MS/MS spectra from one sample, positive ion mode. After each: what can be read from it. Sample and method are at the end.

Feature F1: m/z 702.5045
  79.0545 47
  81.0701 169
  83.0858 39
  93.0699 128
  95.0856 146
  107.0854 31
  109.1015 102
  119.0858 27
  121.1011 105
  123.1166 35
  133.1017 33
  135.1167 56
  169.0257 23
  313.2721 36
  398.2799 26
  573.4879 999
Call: Tentatively CCC=CCC=CCC=CCCCCCCCC(=O)OC(COC(=O)CCCCCCCCCCCCCCC)COP(=O)(O)OC or a related isomer (C38H69O8P, [M+NH4]+). Likely class: Glycerophospholipids. Retention 6.5 min.
Structure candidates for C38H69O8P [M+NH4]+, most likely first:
  CCC=CCC=CCC=CCCCCCCCC(=O)OC(COC(=O)CCCCCCCCCCCCCCC)COP(=O)(O)OC: 0.61
  CCC=CCC=CCC=CCCCCCCCC(=O)OCC(COP(=O)(O)OC)OC(=O)CCCCCCCCCCCCCCC (in silico): 0.04
  other: 0.35

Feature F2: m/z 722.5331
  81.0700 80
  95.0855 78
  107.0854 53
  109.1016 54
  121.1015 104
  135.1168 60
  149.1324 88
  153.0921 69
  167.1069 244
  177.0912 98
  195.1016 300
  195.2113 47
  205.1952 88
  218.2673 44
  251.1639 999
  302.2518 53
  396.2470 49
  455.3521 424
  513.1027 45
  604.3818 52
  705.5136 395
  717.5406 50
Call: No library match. Formula: undetermined. Small ions: 149.1324 C11H17+, 135.1168 C10H15+, 109.1016 C8H13+, 107.0854 C8H11+, 95.0855 C7H11+, 81.0700 C6H9+. Retention 6.5 min.

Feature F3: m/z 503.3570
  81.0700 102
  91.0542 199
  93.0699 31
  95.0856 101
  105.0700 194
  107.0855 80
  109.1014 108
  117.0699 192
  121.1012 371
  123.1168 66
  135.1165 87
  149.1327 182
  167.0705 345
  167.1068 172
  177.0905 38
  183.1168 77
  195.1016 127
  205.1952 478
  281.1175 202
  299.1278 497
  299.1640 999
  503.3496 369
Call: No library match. Formula: undetermined. Small ions: 149.1327 C11H17+, 135.1165 C10H15+, 117.0699 C9H9+, 109.1014 C8H13+, 105.0700 C8H9+, 95.0856 C7H11+, 91.0542 C7H7+, 81.0700 C6H9+. Retention 6.3 min.

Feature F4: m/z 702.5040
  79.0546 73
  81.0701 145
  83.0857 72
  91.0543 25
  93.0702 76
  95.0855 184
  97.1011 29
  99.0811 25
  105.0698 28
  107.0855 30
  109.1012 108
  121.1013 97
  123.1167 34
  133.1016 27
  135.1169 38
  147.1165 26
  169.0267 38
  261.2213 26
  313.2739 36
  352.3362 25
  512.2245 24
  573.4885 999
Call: Peaks explained: 573.4885 C37H65O4+, 95.0855 C7H11+. Tentatively CCC=CCC=CCC=CCCCCCCCC(=O)OC(COC(=O)CCCCCCCCCCCCCCC)COP(=O)(O)OC or a related isomer (C38H69O8P, [M+NH4]+). Likely class: Glycerophospholipids. Retention 7.4 min.
Structure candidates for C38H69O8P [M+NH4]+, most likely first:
  CCC=CCC=CCC=CCCCCCCCC(=O)OC(COC(=O)CCCCCCCCCCCCCCC)COP(=O)(O)OC: 0.61
  CCC=CCC=CCC=CCCCCCCCC(=O)OCC(COP(=O)(O)OC)OC(=O)CCCCCCCCCCCCCCC (in silico): 0.04
  other: 0.35

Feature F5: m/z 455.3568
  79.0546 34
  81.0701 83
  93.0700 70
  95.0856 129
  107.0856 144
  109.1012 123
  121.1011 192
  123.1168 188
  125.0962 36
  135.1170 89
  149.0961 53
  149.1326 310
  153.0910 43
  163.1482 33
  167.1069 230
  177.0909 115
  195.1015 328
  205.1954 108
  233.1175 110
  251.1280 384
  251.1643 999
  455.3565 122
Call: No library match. Formula: undetermined. Small ions: 149.1326 C11H17+, 135.1170 C10H15+, 123.1168 C9H15+, 109.1012 C8H13+, 107.0856 C8H11+, 95.0856 C7H11+, 93.0700 C7H9+, 81.0701 C6H9+. Retention 6.1 min.

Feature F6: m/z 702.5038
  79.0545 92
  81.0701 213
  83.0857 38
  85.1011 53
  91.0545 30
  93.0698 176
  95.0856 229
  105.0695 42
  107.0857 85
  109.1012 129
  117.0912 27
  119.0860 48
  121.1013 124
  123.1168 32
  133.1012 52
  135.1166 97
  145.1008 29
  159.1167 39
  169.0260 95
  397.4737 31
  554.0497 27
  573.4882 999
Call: Main product ions: 573.4882 C37H65O4+, 95.0856 C7H11+. Tentatively CCC=CCC=CCC=CCCCCCCCC(=O)OC(COC(=O)CCCCCCCCCCCCCCC)COP(=O)(O)OC or a related isomer (C38H69O8P, [M+NH4]+). Likely class: Glycerophospholipids. Retention 6.0 min.
Structure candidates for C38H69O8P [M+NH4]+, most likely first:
  CCC=CCC=CCC=CCCCCCCCC(=O)OC(COC(=O)CCCCCCCCCCCCCCC)COP(=O)(O)OC: 0.61
  CCC=CCC=CCC=CCCCCCCCC(=O)OCC(COP(=O)(O)OC)OC(=O)CCCCCCCCCCCCCCC (in silico): 0.04
  other: 0.35

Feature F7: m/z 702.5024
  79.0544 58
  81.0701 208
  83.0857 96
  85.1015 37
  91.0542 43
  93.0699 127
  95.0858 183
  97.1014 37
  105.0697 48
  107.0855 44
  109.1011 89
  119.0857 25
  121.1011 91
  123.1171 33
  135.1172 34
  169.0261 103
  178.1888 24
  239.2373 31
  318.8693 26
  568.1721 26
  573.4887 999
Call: Tentatively CCC=CCC=CCC=CCCCCCCCC(=O)OC(COC(=O)CCCCCCCCCCCCCCC)COP(=O)(O)OC or a related isomer (C38H69O8P, [M+NH4]+). Likely class: Glycerophospholipids. Retention 7.3 min.
Structure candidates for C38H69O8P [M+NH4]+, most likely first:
  CCC=CCC=CCC=CCCCCCCCC(=O)OC(COC(=O)CCCCCCCCCCCCCCC)COP(=O)(O)OC: 0.61
  CCC=CCC=CCC=CCCCCCCCC(=O)OCC(COP(=O)(O)OC)OC(=O)CCCCCCCCCCCCCCC (in silico): 0.04
  other: 0.35

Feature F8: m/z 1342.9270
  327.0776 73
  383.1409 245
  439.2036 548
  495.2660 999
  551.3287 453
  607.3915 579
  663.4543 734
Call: [2M+NH4]+ of C42H63O4P; best candidate, uncertain: Tris(2,4-di-tert-butylphenyl)phosphate, CC(C)(C)c1ccc(OP(=O)(Oc2ccc(C(C)(C)C)cc2C(C)(C)C)Oc2ccc(C(C)(C)C)cc2C(C)(C)C)c(C(C)(C)C)c1. This ion alone may not settle the call. Retention 7.6 min.

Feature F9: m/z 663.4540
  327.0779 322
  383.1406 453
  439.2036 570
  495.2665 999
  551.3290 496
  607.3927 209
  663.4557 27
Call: Main product ions: 551.3290 C34H48O4P+, 495.2665 C30H40O4P+, 439.2036 C26H32O4P+. [M+H]+ of C42H63O4P, probably Tris(2,4-di-tert-butylphenyl)phosphate, CC(C)(C)c1ccc(OP(=O)(Oc2ccc(C(C)(C)C)cc2C(C)(C)C)Oc2ccc(C(C)(C)C)cc2C(C)(C)C)c(C(C)(C)C)c1. Likely class: Organic phosphoric acids and derivatives. Retention 7.5 min.
Structure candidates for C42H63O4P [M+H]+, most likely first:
  Tris(2,4-di-tert-butylphenyl)phosphate, CC(C)(C)c1ccc(OP(=O)(Oc2ccc(C(C)(C)C)cc2C(C)(C)C)Oc2ccc(C(C)(C)C)cc2C(C)(C)C)c(C(C)(C)C)c1: 0.77
  tris(3,5-ditert-butylphenyl) phosphate, CC(C)(C)c1cc(OP(=O)(Oc2cc(C(C)(C)C)cc(C(C)(C)C)c2)Oc2cc(C(C)(C)C)cc(C(C)(C)C)c2)cc(C(C)(C)C)c1: 0.04
  other: 0.19

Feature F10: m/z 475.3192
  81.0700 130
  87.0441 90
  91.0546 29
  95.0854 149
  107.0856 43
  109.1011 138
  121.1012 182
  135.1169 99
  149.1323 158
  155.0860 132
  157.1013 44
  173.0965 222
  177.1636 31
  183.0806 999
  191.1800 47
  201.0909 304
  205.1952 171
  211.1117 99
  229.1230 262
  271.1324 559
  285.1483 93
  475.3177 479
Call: Ion formula probably C30H44NaO3+. This ion alone may not settle the call. Retention 6.0 min.

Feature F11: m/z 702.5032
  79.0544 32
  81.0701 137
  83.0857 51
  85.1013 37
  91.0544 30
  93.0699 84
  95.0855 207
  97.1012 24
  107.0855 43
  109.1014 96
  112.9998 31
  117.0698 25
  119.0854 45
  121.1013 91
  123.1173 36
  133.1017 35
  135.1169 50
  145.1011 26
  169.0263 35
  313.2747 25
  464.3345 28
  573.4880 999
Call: Tentatively CCC=CCC=CCC=CCCCCCCCC(=O)OC(COC(=O)CCCCCCCCCCCCCCC)COP(=O)(O)OC or a related isomer (C38H69O8P, [M+NH4]+). Likely class: Glycerophospholipids. Retention 6.9 min.
Structure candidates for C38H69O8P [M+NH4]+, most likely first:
  CCC=CCC=CCC=CCCCCCCCC(=O)OC(COC(=O)CCCCCCCCCCCCCCC)COP(=O)(O)OC: 0.61
  CCC=CCC=CCC=CCCCCCCCC(=O)OCC(COP(=O)(O)OC)OC(=O)CCCCCCCCCCCCCCC (in silico): 0.04
  other: 0.35

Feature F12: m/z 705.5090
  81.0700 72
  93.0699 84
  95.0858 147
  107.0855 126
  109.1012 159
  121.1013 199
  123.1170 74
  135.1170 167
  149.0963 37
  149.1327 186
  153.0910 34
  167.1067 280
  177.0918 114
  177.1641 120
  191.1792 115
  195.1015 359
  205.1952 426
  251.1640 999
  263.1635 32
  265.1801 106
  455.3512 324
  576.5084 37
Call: Ion formula probably C45H69O6+. Retention 6.2 min.
Structure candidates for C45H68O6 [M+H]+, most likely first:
  CC(C)CC1CC2(CCC3C(CC(C)C)C4=C(OC3(C)CCC3C2CC3(C)C)C(C)(C)C(=O)C(C)(C)C4=O)OC2=C1C(=O)C(C)(C)C(=O)C2(C)C: 0.12
  other: 0.88

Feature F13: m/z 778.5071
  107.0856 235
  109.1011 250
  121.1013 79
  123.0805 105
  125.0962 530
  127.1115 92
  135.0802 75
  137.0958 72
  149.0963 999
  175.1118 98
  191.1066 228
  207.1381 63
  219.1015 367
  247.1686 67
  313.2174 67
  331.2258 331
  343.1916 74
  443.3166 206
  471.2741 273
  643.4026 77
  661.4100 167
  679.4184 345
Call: Fragment formulas: 679.4184 C41H59O8+, 471.2741 C28H39O6+, 331.2258 C21H31O3+, 219.1015 C13H15O3+, 149.0963 C10H13O+, 125.0962 C8H13O+. Ion formula probably C43H72NO11+. Retention 6.6 min.
Structure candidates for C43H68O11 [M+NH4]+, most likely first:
  CCC1(C2OC(C3OC(O)(CO)C(C)CC3C)CC2C)CCC(C2(C)CCC3(CC(OCc4ccccc4)C(C)C(C(C)C(OC)C(C)C(=O)O)O3)O2)O1: 0.12
  CCC1(C2OC(C3OC(O)(CO)C(C)CC3C)CC2C)CCC(C2(C)CCC3(CC(O)C(C)C(C(C)C(OC)C(C)C(=O)OCc4ccccc4)O3)O2)O1: 0.06
  other: 0.82

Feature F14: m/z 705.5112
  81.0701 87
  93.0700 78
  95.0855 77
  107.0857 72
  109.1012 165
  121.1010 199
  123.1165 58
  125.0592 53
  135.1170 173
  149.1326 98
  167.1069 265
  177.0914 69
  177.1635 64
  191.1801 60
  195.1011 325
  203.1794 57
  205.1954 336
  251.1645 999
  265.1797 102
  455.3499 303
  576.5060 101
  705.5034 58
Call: Ion formula probably C45H69O6+. Retention 6.2 min.
Structure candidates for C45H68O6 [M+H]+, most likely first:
  CC(C)CC1CC2(CCC3C(CC(C)C)C4=C(OC3(C)CCC3C2CC3(C)C)C(C)(C)C(=O)C(C)(C)C4=O)OC2=C1C(=O)C(C)(C)C(=O)C2(C)C: 0.12
  other: 0.88

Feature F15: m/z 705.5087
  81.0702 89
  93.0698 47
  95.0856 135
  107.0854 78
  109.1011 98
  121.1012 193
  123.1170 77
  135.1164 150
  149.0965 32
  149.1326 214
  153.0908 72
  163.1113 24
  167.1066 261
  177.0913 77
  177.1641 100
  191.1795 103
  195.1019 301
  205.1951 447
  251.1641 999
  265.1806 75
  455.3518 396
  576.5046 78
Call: Ion formula probably C45H69O6+. Retention 6.4 min.
Structure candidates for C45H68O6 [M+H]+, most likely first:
  CC(C)CC1CC2(CCC3C(CC(C)C)C4=C(OC3(C)CCC3C2CC3(C)C)C(C)(C)C(=O)C(C)(C)C4=O)OC2=C1C(=O)C(C)(C)C(=O)C2(C)C: 0.12
  other: 0.88

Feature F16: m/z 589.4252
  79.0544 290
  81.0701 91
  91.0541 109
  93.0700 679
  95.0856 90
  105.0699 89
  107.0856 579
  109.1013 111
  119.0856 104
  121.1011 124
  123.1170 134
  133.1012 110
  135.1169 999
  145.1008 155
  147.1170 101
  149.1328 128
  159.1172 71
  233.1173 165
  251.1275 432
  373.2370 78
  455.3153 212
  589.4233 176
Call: Fragment formulas: 135.1169 C10H15+, 93.0700 C7H9+. Ion formula probably C39H57O4+. Retention 6.2 min.

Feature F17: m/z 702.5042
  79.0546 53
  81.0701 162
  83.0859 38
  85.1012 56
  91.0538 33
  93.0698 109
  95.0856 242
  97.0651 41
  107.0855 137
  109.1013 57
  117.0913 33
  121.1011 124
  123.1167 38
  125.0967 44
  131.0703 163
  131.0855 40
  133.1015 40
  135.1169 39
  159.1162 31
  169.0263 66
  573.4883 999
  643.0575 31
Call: Tentatively CCC=CCC=CCC=CCCCCCCCC(=O)OC(COC(=O)CCCCCCCCCCCCCCC)COP(=O)(O)OC or a related isomer (C38H69O8P, [M+NH4]+). Likely class: Glycerophospholipids. This scan alone may not settle the call. Retention 5.8 min.
Structure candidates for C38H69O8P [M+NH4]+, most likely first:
  CCC=CCC=CCC=CCCCCCCCC(=O)OC(COC(=O)CCCCCCCCCCCCCCC)COP(=O)(O)OC: 0.55
  CCC=CCC=CCC=CCCCCCCCC(=O)OCC(COP(=O)(O)OC)OC(=O)CCCCCCCCCCCCCCC (in silico): 0.04
  other: 0.41

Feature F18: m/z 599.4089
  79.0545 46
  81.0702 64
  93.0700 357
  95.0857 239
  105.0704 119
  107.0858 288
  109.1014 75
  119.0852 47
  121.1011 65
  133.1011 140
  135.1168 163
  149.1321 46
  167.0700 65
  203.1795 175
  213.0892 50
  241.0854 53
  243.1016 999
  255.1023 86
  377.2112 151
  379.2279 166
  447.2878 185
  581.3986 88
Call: Ion formula probably C40H55O4+. This scan alone may not settle the call. Retention 6.1 min.

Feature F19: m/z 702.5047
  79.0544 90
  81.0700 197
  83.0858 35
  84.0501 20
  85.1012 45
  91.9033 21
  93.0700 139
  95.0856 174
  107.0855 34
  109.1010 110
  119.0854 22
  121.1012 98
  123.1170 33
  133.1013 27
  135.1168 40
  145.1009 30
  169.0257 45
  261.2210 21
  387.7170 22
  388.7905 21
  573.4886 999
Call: Tentatively CCC=CCC=CCC=CCCCCCCCC(=O)OC(COC(=O)CCCCCCCCCCCCCCC)COP(=O)(O)OC or a related isomer (C38H69O8P, [M+NH4]+). Likely class: Glycerophospholipids. Retention 7.2 min.
Structure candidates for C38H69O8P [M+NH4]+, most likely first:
  CCC=CCC=CCC=CCCCCCCCC(=O)OC(COC(=O)CCCCCCCCCCCCCCC)COP(=O)(O)OC: 0.61
  CCC=CCC=CCC=CCCCCCCCC(=O)OCC(COP(=O)(O)OC)OC(=O)CCCCCCCCCCCCCCC (in silico): 0.04
  other: 0.35

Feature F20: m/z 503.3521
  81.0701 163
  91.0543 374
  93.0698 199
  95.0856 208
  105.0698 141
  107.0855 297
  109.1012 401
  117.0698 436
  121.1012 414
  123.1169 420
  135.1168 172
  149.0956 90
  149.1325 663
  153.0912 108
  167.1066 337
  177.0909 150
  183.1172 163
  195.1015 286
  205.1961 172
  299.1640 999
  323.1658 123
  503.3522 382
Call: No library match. Candidate ion formulas, none certain: C34H47O3+, score 0.53. If right, neutral C34H46O3, [M+H]+. Small ions: 149.1325 C11H17+, 123.1169 C9H15+, 117.0698 C9H9+, 109.1012 C8H13+, 107.0855 C8H11+, 95.0856 C7H11+, 93.0698 C7H9+, 91.0543 C7H7+. Retention 6.1 min.

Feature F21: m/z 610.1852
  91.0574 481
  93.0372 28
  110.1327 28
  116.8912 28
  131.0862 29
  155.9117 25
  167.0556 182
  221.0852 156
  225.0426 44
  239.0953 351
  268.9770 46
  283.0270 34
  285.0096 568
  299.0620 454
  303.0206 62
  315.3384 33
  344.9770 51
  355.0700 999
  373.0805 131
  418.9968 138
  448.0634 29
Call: Reads as siloxane background ion. Retention 7.3 min.

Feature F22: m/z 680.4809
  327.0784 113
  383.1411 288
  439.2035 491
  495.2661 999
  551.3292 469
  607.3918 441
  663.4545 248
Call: [M+NH4]+ of C42H63O4P, probably Tris(2,4-di-tert-butylphenyl)phosphate, CC(C)(C)c1ccc(OP(=O)(Oc2ccc(C(C)(C)C)cc2C(C)(C)C)Oc2ccc(C(C)(C)C)cc2C(C)(C)C)c(C(C)(C)C)c1. Likely class: Organic phosphoric acids and derivatives. Retention 7.5 min.
Structure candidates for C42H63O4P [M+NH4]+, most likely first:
  Tris(2,4-di-tert-butylphenyl)phosphate, CC(C)(C)c1ccc(OP(=O)(Oc2ccc(C(C)(C)C)cc2C(C)(C)C)Oc2ccc(C(C)(C)C)cc2C(C)(C)C)c(C(C)(C)C)c1: 0.84
  other: 0.16

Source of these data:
Organisms in the study include: Pseudomonas, Bacillus, Melon
Instrument: Q Exactive
Material: soil
Treatment: Pseudomonas 1606 and 3610 together
Project: bacterized plants
Tags: Bacterized plants
